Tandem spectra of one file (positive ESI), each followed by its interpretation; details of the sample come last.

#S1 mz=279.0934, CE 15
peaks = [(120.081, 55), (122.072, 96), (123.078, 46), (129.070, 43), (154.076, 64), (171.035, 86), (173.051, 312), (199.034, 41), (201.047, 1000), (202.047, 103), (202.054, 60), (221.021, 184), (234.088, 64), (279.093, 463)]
[M+H]+ of C18H15OP; best candidate, uncertain: Triphenylphosphine oxide, O=P(c1ccccc1)(c1ccccc1)c1ccccc1. Likely class: Benzene and substituted derivatives. A better scan would help confirm this. (p = 0.70). tR 3.0 min.
Candidates for C18H15OP [M+H]+, with the chance of each: 70% Triphenylphosphine oxide, O=P(c1ccccc1)(c1ccccc1)c1ccccc1 | 30% other
Assigned peaks: m/z 279.093 C18H16OP+ (precursor) | m/z 201.047 C12H10OP+

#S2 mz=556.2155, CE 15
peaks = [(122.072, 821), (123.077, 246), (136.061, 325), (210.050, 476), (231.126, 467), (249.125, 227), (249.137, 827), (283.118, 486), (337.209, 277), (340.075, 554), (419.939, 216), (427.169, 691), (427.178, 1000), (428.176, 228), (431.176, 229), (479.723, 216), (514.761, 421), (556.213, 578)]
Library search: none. Formula: undetermined. Precursor loses C5H7NO3 to 427.178. tR 3.4 min.

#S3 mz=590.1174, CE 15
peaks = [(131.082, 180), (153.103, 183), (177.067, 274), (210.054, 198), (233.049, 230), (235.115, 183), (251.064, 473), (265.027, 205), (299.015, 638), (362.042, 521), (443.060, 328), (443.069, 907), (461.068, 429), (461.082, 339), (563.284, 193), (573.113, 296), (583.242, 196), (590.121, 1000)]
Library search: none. Formula: undetermined. By mass alone: 153.103 C8H13N2O+, 131.082 C5H11N2O2+. tR 3.9 min.

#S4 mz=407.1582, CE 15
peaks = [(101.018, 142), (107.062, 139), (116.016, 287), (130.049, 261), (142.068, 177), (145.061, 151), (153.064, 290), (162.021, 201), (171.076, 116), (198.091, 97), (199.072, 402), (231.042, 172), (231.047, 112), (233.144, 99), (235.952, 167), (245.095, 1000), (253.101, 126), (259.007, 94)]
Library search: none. Formula: undetermined. By mass alone: 145.061 C5H9N2O3+, 130.049 C5H8NO3+. tR 4.0 min.

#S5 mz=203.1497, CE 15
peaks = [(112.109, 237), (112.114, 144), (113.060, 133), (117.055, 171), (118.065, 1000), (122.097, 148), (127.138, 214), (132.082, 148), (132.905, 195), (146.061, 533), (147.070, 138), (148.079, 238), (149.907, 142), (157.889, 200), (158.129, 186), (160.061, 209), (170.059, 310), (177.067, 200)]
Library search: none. Formula: undetermined. By mass alone: 158.129 C7H16N3O+. The spectrum may be mixed. tR 4.0 min.

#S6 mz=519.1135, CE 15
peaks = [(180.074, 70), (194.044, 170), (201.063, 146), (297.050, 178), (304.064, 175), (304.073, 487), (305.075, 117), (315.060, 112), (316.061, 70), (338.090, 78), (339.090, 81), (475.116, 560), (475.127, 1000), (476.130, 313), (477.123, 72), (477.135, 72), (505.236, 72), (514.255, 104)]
Probably not a sample metabolite as such: iron adduct ion, FeC18H29N3O11+. A better scan would help confirm this. (p = 0.72). tR 4.1 min.

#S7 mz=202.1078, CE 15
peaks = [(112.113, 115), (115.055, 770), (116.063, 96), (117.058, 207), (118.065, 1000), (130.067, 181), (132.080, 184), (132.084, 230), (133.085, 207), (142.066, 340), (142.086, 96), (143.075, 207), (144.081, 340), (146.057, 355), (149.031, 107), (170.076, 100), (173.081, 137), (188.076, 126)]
Best ion formula, uncertain: C10H12N5+. The call may need more than this one scan. tR 4.2 min.

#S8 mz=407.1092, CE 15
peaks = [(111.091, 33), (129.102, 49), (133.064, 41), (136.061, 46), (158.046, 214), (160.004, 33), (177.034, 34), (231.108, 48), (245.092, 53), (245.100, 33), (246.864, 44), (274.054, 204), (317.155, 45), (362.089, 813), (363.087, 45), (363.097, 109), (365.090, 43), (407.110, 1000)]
[M+Na]+ of C14H20N6O5S; best candidate, uncertain: S-adenosylhomocysteine, Nc1ncnc2c1ncn2C1OC(CSCCC(N)C(=O)O)C(O)C1O. (p = 0.58). tR 4.3 min.
Candidates for C14H20N6O5S [M+Na]+, with the chance of each: 58% S-adenosylhomocysteine, Nc1ncnc2c1ncn2C1OC(CSCCC(N)C(=O)O)C(O)C1O | 5% Nc1ncnc2c1ncn2C1OC(CCSCC(N)C(=O)O)C(O)C1O | 37% other
Assigned peaks: m/z 407.110 C14H20N6NaO5S+ (precursor) | m/z 365.090 C13H18N4NaO5S+ | m/z 363.097 C13H18N5NaO4S+• | m/z 362.089 C13H17N5NaO4S+ | m/z 274.054 C9H9N5NaO4+ | m/z 245.100 C7H13N6O4+ | m/z 231.108 C6H16N4NaO4+ | m/z 158.046 C7H4N5+ | m/z 129.102 C6H13N2O+ | m/z 111.091 C6H11N2+

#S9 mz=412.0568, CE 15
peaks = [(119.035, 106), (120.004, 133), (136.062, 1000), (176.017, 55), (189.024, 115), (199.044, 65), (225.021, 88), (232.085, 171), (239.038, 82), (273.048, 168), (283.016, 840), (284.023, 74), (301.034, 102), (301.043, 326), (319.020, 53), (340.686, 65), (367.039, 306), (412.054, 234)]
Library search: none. Formula: undetermined. Precursor loses CH3NO to 367.039, C5H7NO3 to 283.016. tR 4.4 min.

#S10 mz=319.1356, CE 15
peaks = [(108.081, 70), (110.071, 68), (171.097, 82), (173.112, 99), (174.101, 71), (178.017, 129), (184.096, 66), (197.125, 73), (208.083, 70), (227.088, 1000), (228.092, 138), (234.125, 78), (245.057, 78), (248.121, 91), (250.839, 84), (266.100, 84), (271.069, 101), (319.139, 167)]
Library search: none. Formula: undetermined. By mass alone: 110.071 C5H8N3+, 108.081 C7H10N+. tR 4.6 min.

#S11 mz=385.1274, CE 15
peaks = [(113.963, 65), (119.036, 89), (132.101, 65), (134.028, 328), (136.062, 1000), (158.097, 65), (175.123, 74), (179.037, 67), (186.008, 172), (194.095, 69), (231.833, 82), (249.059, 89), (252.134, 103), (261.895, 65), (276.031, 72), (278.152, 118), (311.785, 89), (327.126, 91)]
[M+H]+ of C14H20N6O5S; best candidate, uncertain: S-adenosylhomocysteine, Nc1ncnc2c1ncn2C1OC(CSCCC(N)C(=O)O)C(O)C1O. Likely class: 5'-deoxyribonucleosides. (p = 0.58). tR 4.6 min.
Candidates for C14H20N6O5S [M+H]+, with the chance of each: 58% S-adenosylhomocysteine, Nc1ncnc2c1ncn2C1OC(CSCCC(N)C(=O)O)C(O)C1O | 42% other
Assigned peaks: m/z 252.134 C12H18N3O3+ | m/z 194.095 C6H16N3O2S+ | m/z 175.123 C11H15N2+ | m/z 158.097 C11H12N+ | m/z 136.062 C5H6N5+ | m/z 134.028 C4H8NO2S+ | m/z 119.036 C5H3N4+

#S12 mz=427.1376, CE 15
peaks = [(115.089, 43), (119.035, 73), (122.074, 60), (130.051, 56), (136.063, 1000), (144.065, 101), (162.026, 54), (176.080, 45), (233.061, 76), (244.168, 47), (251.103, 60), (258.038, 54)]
C16H23N6O6S+; most likely C16H22N6O6S as [M+H]+. No structure assigned. Likely class: 5'-deoxyribonucleosides. A better scan would help confirm this. (p = 0.91). tR 4.7 min.
Candidates for C16H22N6O6S [M+H]+, with the chance of each: 19% CC(=O)NC(CCSCC1OC(n2cnc3c(N)ncnc32)C(O)C1O)C(=O)O (in silico) | 81% other
Assigned peaks: m/z 251.103 C12H15N2O4+ | m/z 144.065 C6H10NO3+ | m/z 136.063 C5H6N5+ | m/z 130.051 C5H8NO3+ | m/z 122.074 C3H12N3S+

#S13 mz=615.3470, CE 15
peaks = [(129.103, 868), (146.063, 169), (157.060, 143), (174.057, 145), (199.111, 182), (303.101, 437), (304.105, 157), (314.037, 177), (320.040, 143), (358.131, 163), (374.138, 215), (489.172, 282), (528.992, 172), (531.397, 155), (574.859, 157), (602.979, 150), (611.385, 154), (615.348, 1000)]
Likely multiply charged ion. This ion alone may not settle the call. (p = 0.90) The spectrum may be mixed. tR 4.7 min.

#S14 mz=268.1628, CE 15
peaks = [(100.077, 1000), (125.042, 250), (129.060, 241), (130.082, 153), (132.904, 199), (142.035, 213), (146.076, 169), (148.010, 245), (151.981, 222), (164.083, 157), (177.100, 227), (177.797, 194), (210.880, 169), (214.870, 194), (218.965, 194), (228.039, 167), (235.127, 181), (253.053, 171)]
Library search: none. Formula: undetermined. tR 4.9 min.

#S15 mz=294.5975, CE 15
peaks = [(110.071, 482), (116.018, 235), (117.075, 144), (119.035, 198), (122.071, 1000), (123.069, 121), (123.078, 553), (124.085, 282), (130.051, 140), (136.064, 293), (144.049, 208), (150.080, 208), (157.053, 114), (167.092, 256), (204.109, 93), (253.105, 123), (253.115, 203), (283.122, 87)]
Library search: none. Formula: undetermined. tR 5.0 min.

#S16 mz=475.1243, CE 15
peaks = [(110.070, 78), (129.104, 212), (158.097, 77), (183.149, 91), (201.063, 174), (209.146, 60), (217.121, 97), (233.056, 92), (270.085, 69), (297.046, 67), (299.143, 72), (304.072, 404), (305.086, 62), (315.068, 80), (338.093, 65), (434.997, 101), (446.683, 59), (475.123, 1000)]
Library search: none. Formula: undetermined. By mass alone: 158.097 C11H12N+. tR 5.2 min.

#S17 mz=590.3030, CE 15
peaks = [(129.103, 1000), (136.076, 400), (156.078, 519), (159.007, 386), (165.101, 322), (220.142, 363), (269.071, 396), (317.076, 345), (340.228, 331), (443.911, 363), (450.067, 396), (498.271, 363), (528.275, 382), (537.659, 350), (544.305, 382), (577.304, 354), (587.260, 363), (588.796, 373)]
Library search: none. Formula: undetermined. By mass alone: 136.076 C8H10NO+, 129.103 C6H13N2O+. The spectrum may be mixed. tR 5.5 min.

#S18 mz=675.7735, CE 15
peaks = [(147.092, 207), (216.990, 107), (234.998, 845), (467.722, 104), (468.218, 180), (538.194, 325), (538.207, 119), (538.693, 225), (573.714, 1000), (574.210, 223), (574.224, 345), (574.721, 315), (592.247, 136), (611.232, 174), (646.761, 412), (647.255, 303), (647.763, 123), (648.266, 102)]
Likely multiply charged ion. This ion alone may not settle the call. (p = 0.90) The spectrum may be mixed. tR 5.5 min.

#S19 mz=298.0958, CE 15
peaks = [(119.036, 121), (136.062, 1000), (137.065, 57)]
[M+H]+ of C11H15N5O3S, probably 5'-methylthioadenosine, CSCC1OC(n2cnc3c(N)ncnc32)C(O)C1O. (p = 0.73). tR 5.7 min.
Candidates for C11H15N5O3S [M+H]+, with the chance of each: 73% 5'-methylthioadenosine, CSCC1OC(n2cnc3c(N)ncnc32)C(O)C1O | 27% other
Assigned peaks: m/z 136.062 C5H6N5+ protonated adenine | m/z 119.036 C5H3N4+

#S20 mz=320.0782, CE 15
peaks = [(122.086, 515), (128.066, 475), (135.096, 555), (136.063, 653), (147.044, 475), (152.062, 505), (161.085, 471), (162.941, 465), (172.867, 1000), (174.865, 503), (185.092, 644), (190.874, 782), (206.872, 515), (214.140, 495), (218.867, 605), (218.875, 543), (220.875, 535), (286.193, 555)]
Ion formula C11H15N5NaO3S+; adduct and structure open. This ion alone may not settle the call. tR 5.7 min.

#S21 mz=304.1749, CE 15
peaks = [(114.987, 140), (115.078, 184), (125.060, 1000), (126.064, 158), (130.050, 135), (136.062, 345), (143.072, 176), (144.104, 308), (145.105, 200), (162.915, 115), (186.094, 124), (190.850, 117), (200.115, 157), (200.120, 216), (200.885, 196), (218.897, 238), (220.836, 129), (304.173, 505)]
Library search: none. Formula: undetermined. By mass alone: 130.050 C5H8NO3+, 125.060 C7H9O2+. tR 5.8 min.

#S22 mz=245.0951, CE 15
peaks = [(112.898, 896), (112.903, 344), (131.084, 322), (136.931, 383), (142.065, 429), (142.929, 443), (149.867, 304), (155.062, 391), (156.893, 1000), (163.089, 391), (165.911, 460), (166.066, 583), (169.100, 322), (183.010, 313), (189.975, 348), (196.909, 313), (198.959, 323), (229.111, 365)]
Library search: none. Formula: undetermined. tR 6.0 min.

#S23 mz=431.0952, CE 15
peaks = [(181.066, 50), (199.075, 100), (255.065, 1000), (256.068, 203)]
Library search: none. Formula candidates: C15H20N4O9P+, score 0.12. Precursor loses C6H8O6 to 255.065. The spectrum may be mixed. tR 6.0 min.

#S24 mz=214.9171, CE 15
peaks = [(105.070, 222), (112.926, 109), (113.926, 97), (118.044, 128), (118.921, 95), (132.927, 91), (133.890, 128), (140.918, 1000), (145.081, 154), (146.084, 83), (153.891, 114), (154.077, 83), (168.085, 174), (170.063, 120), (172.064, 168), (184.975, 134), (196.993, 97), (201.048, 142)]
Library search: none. Formula: undetermined. Precursor loses C2H2O3 to 140.918. tR 6.2 min.

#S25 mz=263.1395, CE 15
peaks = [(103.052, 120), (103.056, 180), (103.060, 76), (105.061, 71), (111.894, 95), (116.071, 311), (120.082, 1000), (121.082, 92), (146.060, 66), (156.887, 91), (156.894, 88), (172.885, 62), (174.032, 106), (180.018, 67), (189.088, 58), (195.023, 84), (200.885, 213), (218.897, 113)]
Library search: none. Formula: undetermined. By mass alone: 120.082 C8H10N+, 116.071 C5H10NO2+. The spectrum may be mixed. tR 6.2 min.

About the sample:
Acquired on: Waters SYNAPT G2-S
